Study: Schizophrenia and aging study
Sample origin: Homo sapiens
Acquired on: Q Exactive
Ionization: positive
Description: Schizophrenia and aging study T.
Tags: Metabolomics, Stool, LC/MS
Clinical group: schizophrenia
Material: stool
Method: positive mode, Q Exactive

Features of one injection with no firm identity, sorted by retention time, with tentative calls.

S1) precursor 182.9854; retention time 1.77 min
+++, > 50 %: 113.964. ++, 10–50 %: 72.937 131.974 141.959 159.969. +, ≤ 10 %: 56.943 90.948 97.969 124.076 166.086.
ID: Reads as inorganic or metal-containing ion.

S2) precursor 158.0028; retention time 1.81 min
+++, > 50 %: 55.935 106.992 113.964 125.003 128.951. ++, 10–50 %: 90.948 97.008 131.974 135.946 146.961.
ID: Likely iron adduct ion: FeC5H10O2+. This scan alone may not settle the call.

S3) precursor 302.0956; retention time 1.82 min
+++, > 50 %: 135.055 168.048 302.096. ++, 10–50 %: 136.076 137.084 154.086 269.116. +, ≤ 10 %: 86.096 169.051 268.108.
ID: Tentatively Cc1c[nH]c(CSc2nc3ccc(O)cc3[nH]2)c(C)c1=O (C15H15N3O2S, [M+H]+). Class: Benzimidazoles.
Chance of each structure for C15H15N3O2S [M+H]+: Cc1c[nH]c(CSc2nc3ccc(O)cc3[nH]2)c(C)c1=O: 0.56 | COc1ccnc(CSc2nc3c(O)cccc3[nH]2)c1C (in silico): 0.04 | not listed: 0.40
Assigned peaks: 135.055 C7H7N2O+ (loss of C8H9NOS) | 136.076 C8H10NO+ (loss of C7H6N2OS) | 137.084 C8H11NO+• | 154.086 C8H12NO2+ (loss of C7H4N2S) | 168.048 C8H10NOS+ (loss of C7H6N2O) | 268.108 C15H14N3O2+ (loss of H2S) | 269.116 C15H15N3O2+• | 302.096 C15H16N3O2S+ precursor

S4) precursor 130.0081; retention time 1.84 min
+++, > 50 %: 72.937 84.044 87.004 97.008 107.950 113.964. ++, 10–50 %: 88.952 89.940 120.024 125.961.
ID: Unknown.

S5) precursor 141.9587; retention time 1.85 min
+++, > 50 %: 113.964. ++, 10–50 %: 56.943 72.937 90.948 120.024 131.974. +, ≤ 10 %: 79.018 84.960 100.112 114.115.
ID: Reads as inorganic or metal-containing ion.

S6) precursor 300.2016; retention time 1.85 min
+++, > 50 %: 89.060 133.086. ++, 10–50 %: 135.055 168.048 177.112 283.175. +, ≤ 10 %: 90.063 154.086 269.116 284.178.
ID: Likely Hexaethylene glycol, OCCOCCOCCOCCOCCOCCO (C12H26O7, [M+NH4]+).
Chance of each structure for C12H26O7 [M+NH4]+: Hexaethylene glycol, OCCOCCOCCOCCOCCOCCO: 0.81 | not listed: 0.19
Assigned peaks: 89.060 C4H9O2+ (*CCOCCO) | 133.086 C6H13O3+ (*CCOCCOCCO) | 154.086 C8H12NO2+ (loss of C4H18O5) | 283.175 C12H27O7+ (loss of NH3)

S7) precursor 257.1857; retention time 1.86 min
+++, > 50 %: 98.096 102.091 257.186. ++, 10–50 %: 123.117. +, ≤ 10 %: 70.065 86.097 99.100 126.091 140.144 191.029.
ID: Ion C13H25N2O3+, likely [M+H]+ of C13H24N2O3; structure open.
Chance of each structure for C13H24N2O3 [M+H]+: 3-methyl-2-(3-piperidin-1-ylpropanoylamino)butanoic acid, CC(C)C(NC(=O)CCN1CCCCC1)C(=O)O: 0.11 | 4-methyl-2-[(2-piperidin-1-ylacetyl)amino]pentanoic acid, CC(C)CC(NC(=O)CN1CCCCC1)C(=O)O: 0.08 | 3-methyl-2-[(2-piperidin-1-ylacetyl)amino]pentanoic acid, CCC(C)C(NC(=O)CN1CCCCC1)C(=O)O: 0.06 | CCC(C)C(NC(=O)C1CCCCN1C)C(=O)O: 0.03 | not listed: 0.72
Assigned peaks: 70.065 C4H8N+ (loss of C9H17NO3) | 86.097 C5H12N+ (loss of C8H13NO3) | 98.096 C6H12N+ (loss of C7H13NO3) | 102.091 C5H12NO+ (loss of C8H13NO2) | 123.117 C9H15+ (loss of C4H10N2O3) | 126.091 C7H12NO+ (loss of C6H13NO2) | 140.144 C9H18N+ (loss of C4H7NO3) | 257.186 C13H25N2O3+ precursor

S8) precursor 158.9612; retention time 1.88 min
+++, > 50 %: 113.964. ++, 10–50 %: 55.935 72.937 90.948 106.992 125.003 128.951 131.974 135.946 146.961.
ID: Reads as inorganic or metal-containing ion.

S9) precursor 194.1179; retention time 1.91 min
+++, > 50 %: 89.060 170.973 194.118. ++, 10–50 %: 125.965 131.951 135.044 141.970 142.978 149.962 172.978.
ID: Best ion formula, uncertain: C11H16NO2+. This scan alone may not settle the call.

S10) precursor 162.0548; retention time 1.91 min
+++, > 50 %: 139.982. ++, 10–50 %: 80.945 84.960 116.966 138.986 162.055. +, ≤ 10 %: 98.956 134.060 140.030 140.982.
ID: Likely magnesium adduct ion: MgC3H12N3OS+.

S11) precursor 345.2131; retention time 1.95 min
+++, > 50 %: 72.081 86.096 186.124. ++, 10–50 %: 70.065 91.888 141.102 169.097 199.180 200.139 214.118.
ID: Ion C15H29N4O5+, likely [M+H]+ of C15H28N4O5; structure open.
Assigned peaks: 70.065 C4H8N+ | 72.081 C4H10N+ | 86.096 C5H12N+ | 141.102 C7H13N2O+ | 169.097 C8H13N2O2+ (loss of C7H16N2O3) | 186.124 C8H16N3O2+ (loss of C7H13NO3) | 199.180 C11H23N2O+ (loss of C4H6N2O4) | 200.139 C9H18N3O2+ (loss of C6H11NO3) | 214.118 C9H16N3O3+ (loss of C6H13NO2)

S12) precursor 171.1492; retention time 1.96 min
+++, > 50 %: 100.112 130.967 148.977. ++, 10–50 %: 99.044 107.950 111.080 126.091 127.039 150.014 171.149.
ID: Ion C9H19N2O+, likely [M+H]+ of C9H18N2O; structure open. Some main peaks are unassigned, so the spectrum may be mixed.

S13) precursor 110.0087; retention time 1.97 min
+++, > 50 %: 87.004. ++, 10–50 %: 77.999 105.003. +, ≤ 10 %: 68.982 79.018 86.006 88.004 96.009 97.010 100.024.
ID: Likely magnesium adduct ion: MgC3H4NO2+.

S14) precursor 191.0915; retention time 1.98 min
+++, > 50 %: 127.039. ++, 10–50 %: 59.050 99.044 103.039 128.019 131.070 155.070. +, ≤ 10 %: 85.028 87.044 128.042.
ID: Tentatively 5-ethoxy-3-hydroxy-3-methyl-5-oxopentanoic acid, CCOC(=O)CC(C)(O)CC(=O)O (C8H14O5, [M+H]+).
Chance of each structure for C8H14O5 [M+H]+: 5-ethoxy-3-hydroxy-3-methyl-5-oxopentanoic acid, CCOC(=O)CC(C)(O)CC(=O)O: 0.54 | ethyl 4,4,5-trihydroxy-2-methylidenepentanoate, C=C(CC(O)(O)CO)C(=O)OCC: 0.04 | not listed: 0.42
Assigned peaks: 59.050 C3H7O+ (loss of C5H8O4) | 85.028 C4H5O2+ (loss of C4H10O3) | 87.044 C4H7O2+ (loss of C4H8O3) | 99.044 C5H7O2+ (loss of C3H8O3) | 103.039 C4H7O3+ (loss of C4H8O2) | 127.039 C6H7O3+ (loss of C2H8O2) | 131.070 C6H11O3+ (loss of C2H4O2) | 155.070 C8H11O3+ (loss of 2 H2O)

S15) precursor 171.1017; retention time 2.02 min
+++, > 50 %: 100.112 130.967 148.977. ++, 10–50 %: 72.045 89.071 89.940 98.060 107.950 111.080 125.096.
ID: The ion is C9H15O3+. This scan alone may not settle the call. Some main peaks are unassigned, so the spectrum may be mixed.

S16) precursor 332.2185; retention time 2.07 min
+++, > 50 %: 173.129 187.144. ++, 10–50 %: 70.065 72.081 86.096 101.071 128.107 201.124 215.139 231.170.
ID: Ion C15H30N3O5+, likely [M+H]+ of C15H29N3O5; structure open.
Chance of each structure for C15H29N3O5 [M+H]+: Thr-Val-Leu, CC(C)CC(NC(=O)C(NC(=O)C(N)C(C)O)C(C)C)C(=O)O: 0.20 | Thr-Val-Ile, CCC(C)C(NC(=O)C(NC(=O)C(N)C(C)O)C(C)C)C(=O)O: 0.14 | not listed: 0.66
Assigned peaks: 70.065 C4H8N+ | 72.081 C4H10N+ | 86.096 C5H12N+ | 101.071 C4H9N2O+ | 128.107 C7H14NO+ | 173.129 C8H17N2O2+ (loss of C7H13NO3) | 187.144 C9H19N2O2+ (loss of C6H11NO3) | 201.124 C9H17N2O3+ (loss of C6H13NO2) | 215.139 C10H19N2O3+ (loss of C5H11NO2) | 231.170 C11H23N2O3+ (loss of C4H7NO2)

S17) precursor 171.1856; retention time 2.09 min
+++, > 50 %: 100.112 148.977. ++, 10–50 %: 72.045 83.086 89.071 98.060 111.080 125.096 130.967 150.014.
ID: Ion C10H23N2+, likely [M+H]+ of C10H22N2; structure open. Some main peaks are unassigned, so the spectrum may be mixed.

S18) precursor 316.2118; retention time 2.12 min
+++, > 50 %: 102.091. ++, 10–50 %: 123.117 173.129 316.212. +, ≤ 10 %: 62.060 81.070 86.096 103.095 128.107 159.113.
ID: Ion C16H30NO5+, likely [M+H]+ of C16H29NO5; structure open.
Chance of each structure for C16H29NO5 [M+H]+: COC(=O)CCC(=O)OCCN1C(C)(C)CC(O)CC1(C)C: 0.11 | CC1(C)CC(OC(=O)CCCC(=O)O)CC(C)(C)N1CCO (in silico): 0.03 | COC(=O)CCC(=O)OC1CC(C)(C)N(CCO)C(C)(C)C1 (in silico): 0.03 | not listed: 0.83
Assigned peaks: 62.060 C2H8NO+ | 81.070 C6H9+ | 86.096 C5H12N+ | 102.091 C5H12NO+ | 123.117 C9H15+ (loss of C7H15NO5) | 128.107 C7H14NO+ (loss of C9H16O4) | 316.212 C16H30NO5+ precursor

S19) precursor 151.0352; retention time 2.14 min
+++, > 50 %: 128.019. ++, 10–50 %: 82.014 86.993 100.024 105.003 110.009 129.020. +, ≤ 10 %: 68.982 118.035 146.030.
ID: Likely magnesium adduct ion: MgC5H7N2O2+.

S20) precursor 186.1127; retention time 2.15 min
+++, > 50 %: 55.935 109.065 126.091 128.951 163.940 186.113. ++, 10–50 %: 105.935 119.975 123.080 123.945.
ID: The ion is C9H16NO3+.

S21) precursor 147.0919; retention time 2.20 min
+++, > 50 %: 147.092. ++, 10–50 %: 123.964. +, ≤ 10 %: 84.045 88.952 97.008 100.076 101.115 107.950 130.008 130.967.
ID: No confident match or formula.

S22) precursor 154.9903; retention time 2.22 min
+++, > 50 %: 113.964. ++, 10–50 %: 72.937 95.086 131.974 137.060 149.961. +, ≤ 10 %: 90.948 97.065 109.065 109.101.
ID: Likely iron adduct ion: FeC4H7N2O+.

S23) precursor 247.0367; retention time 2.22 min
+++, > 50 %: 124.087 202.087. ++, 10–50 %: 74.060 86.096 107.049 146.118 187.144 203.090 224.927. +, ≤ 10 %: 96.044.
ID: Low-mass fragments fit 107.049 C7H7O+, 96.044 C5H6NO+, 74.060 C3H8NO+.

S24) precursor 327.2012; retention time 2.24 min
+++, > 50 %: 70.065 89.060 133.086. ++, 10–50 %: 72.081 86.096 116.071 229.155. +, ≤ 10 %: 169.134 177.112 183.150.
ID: Low-mass fragments fit 169.134 C9H17N2O+, 133.086 C6H13O3+, 116.071 C5H10NO2+, 89.060 C4H9O2+, 86.096 C5H12N+, 72.081 C4H10N+, 70.065 C4H8N+. Possible markers: 133.086 (polyethylene glycol unit), 89.060 (polyethylene glycol unit), 70.065 (proline immonium).

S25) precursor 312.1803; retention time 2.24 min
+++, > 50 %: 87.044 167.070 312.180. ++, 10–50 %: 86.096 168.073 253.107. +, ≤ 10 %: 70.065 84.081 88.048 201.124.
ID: Ion C16H26NO5+, likely [M]+ of C16H26NO5; structure open.
Assigned peaks: 70.065 C4H8N+ | 84.081 C5H10N+ | 86.096 C5H12N+ | 87.044 C4H7O2+ | 167.070 C9H11O3+ (loss of C7H15NO2) | 253.107 C13H17O5+ (loss of C3H9N) | 312.180 C16H26NO5+ precursor

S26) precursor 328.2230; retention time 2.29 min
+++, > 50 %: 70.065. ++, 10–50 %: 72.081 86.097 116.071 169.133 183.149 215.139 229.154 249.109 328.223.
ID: Tentatively CCC(C)C(NC(=O)C1CCCN1C(=O)C(N)C(C)C)C(=O)O or a related isomer (C16H29N3O4, [M+H]+).
Chance of each structure for C16H29N3O4 [M+H]+: Ile-Pro-Val, CCC(C)C(N)C(=O)N1CCCC1C(=O)NC(C(=O)O)C(C)C: 0.28 | Leu-Pro-Val, CC(C)CC(N)C(=O)N1CCCC1C(=O)NC(C(=O)O)C(C)C: 0.10 | CCC(C)C(NC(=O)C1CCCN1C(=O)C(N)C(C)C)C(=O)O: 0.03 | not listed: 0.59
Assigned peaks: 70.065 C4H8N+ | 72.081 C4H10N+ | 86.097 C5H12N+ | 116.071 C5H10NO2+ | 169.133 C9H17N2O+ (loss of C7H13NO3) | 183.149 C10H19N2O+ (loss of C6H11NO3) | 215.139 C10H19N2O3+ (loss of C6H11NO) | 229.154 C11H21N2O3+ (loss of C5H9NO) | 328.223 C16H30N3O4+ precursor

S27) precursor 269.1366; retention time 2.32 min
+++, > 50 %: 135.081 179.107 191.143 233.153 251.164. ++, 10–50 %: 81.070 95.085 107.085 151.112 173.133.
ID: Best ion formula, uncertain: C12H22NaO5+.
Assigned peaks: 81.070 C6H9+ (loss of C6H13NaO5) | 95.085 C7H11+ (loss of C5H11NaO5) | 107.085 C8H11+ (loss of C4H11NaO5) | 135.081 C9H11O+ (loss of C3H11NaO4) | 151.112 C10H15O+ (loss of C2H7NaO4) | 179.107 C11H15O2+ (loss of CH7NaO3)

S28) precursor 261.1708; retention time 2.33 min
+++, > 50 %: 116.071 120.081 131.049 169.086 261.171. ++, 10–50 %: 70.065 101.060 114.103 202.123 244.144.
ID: Neutral losses: NH3 to 244.144. Low-mass fragments fit 120.081 C8H10N+, 114.103 C5H12N3+, 101.060 C5H9O2+, 70.065 C4H8N+. Possible markers: 120.081 (phenylalanine immonium), 70.065 (proline immonium).

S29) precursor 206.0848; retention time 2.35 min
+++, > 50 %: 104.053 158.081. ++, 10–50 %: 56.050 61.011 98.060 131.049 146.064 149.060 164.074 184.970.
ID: Likely methyl (2S)-2-acetamido-4-methylsulfanylbutanoate, COC(=O)C(CCSC)NC(C)=O (C8H15NO3S, [M+H]+). Class: Carboxylic acids and derivatives.
Chance of each structure for C8H15NO3S [M+H]+: methyl (2S)-2-acetamido-4-methylsulfanylbutanoate, COC(=O)C(CCSC)NC(C)=O: 0.74 | not listed: 0.26
Assigned peaks: 56.050 C3H6N+ (loss of C5H10O3S) | 61.011 C2H5S+ (loss of C6H11NO3) | 98.060 C5H8NO+ (loss of C3H8O2S) | 104.053 C4H10NS+ (loss of C4H6O3) | 146.064 C6H12NOS+ (*C(CCSC)NC(C)=O) | 158.081 C7H12NO3+ (loss of CH4S) | 164.074 C6H14NO2S+ (loss of C2H2O)

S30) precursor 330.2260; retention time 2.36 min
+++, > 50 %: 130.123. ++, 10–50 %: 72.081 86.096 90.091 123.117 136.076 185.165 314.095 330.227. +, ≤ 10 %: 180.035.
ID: Best ion formula, uncertain: C17H32NO5+. This scan alone may not settle the call.
Assigned peaks: 72.081 C4H10N+ | 86.096 C5H12N+ | 90.091 C4H12NO+ | 123.117 C9H15+ | 130.123 C7H16NO+ | 136.076 C8H10NO+ (loss of C9H22O4) | 330.227 C17H32NO5+ precursor
